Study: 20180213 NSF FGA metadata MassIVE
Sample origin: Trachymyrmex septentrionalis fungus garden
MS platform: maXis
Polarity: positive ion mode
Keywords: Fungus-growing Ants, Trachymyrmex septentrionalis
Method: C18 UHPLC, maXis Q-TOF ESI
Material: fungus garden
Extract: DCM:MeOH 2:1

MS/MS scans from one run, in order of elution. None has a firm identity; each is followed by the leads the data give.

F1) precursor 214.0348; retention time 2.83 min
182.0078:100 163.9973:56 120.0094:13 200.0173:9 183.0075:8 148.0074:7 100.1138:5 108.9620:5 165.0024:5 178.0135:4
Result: Mass differences fit CH4O to 182.0078. Ranked ion formulas (unconfirmed): C8H8NO6+ 0.86. If right, neutral C8H7NO6, [M+H]+. Assuming C8H8NO6+: peaks explained: 200.0173 C7H6NO6+, 182.0078 C7H4NO5+. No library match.

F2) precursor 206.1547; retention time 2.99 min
107.0484:100[C7H7O+ (C6H13N lost)] 100.1125:26[C6H14N+] 110.9758:15 113.0200:13 108.0522:13 136.0782:10 177.0587:9 149.0119:8 181.0924:4
Result: Tentative composition C13H20NO+.
Possible structures for C13H19NO [M+H]+ (probability): 2-(azepan-1-ylmethyl)phenol, Oc1ccccc1CN1CCCCCC1 (13%); 2-[(cyclohexylamino)methyl]phenol, Oc1ccccc1CNC1CCCCC1 (4%); something else (83%)

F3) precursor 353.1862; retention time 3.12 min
322.1684:100 289.1322:31[C19H17N2O+ (C2H8O2 lost)] 260.1050:30[C18H14NO+ (C3H11NO2 lost)] 293.1204:22 133.0670:22 108.0780:20 110.0949:19[C7H12N+] 229.0796:17 190.9719:16 143.0775:16
Result: Likely formula C21H24N2O3 ([M+H]+, ion C21H25N2O3+).
Possible structures for C21H24N2O3 [M+H]+ (probability): Gelsevirine, C=CC12CN(C)C3C4COC(CC41)C1(C(=O)N(OC)c4ccccc41)C32 (36%); something else (64%)

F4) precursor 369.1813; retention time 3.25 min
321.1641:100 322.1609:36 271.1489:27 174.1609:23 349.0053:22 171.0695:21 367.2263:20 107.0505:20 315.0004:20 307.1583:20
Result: Tentative composition C21H25N2O4+. Much of the strong signal is not assigned to this ion.

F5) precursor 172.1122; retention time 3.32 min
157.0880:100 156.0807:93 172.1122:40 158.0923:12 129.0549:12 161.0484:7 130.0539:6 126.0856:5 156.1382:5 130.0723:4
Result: Low-mass fragments fit 156.0807 C11H10N+. Ranked ion formulas (unconfirmed): C12H14N+ 0.93. If right, neutral C12H13N, [M+H]+. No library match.

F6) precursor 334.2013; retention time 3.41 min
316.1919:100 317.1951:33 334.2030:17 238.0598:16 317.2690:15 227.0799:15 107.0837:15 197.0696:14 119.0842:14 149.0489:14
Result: The ion is C19H28NO4+. Much of the strong signal is not assigned to this ion.

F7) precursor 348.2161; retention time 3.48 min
316.1894:100[C19H26NO3+ (CH4O lost)] 225.1247:27 203.1055:21[C13H15O2+] 284.1661:21[C18H22NO2+ (C2H8O2 lost)] 270.1838:20[C18H24NO+ (C2H6O3 lost)] 271.1922:19 283.1644:19 317.1923:17 265.1684:14 215.1261:14[C11H19O4+]
Result: Likely formula C20H29NO4 ([M+H]+, ion C20H30NO4+).

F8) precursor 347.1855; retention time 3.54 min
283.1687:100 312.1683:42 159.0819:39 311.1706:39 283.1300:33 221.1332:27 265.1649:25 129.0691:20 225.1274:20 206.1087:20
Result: Likely formula C20H26O5 ([M+H]+, ion C20H27O5+).

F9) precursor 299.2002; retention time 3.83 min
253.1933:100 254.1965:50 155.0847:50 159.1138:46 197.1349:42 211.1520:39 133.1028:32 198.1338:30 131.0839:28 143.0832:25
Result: Tentatively CC(C)c1ccc2c(c1)C(O)CC1C(C)(C(=O)O)CCCC21C or a related isomer (C20H28O3, [M+H-H2O]+). Much of the strong signal is not assigned to this ion.

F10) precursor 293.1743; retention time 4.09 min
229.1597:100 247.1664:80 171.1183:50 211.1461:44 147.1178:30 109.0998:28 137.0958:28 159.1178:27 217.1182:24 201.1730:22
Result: Likely formula C17H24O4 ([M+H]+, ion C17H25O4+).

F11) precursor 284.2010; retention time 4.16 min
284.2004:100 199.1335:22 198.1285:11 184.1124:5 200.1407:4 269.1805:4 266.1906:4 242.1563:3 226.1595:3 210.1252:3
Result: Mass differences fit H2O to 266.1906. Ranked ion formulas (unconfirmed): C19H26NO+ 0.91. If right, neutral C19H25NO, [M+H]+. Assuming C19H26NO+: fragment formulas: 266.1906 C19H24N+, 226.1595 C16H20N+, 198.1285 C14H16N+, 184.1124 C13H14N+. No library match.

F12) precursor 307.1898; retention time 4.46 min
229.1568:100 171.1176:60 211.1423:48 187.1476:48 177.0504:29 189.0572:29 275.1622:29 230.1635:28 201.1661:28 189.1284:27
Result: The ion is C18H27O4+. Much of the strong signal is not assigned to this ion.

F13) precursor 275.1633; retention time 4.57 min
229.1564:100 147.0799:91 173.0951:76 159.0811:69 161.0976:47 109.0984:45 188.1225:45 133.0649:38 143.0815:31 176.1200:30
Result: Mass differences fit CH2O2 to 229.1564. Ranked ion formulas (unconfirmed): C17H23O3+ 0.82. Assuming C17H23O3+: main product ions: 229.1564 C16H21O+, 173.0951 C12H13O+, 159.0811 C11H11O+, 147.0799 C10H11O+, 133.0649 C9H9O+. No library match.

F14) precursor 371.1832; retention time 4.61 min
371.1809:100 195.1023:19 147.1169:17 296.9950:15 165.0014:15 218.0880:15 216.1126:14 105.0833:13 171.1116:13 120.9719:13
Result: Tentative composition C20H28NaO5+. Another ion of the same compound would help confirm this. Much of the strong signal is not assigned to this ion.

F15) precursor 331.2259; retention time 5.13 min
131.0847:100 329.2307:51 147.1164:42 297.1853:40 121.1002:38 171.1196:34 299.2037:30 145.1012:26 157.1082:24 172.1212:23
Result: The ion is C21H31O3+. Much of the strong signal is not assigned to this ion.
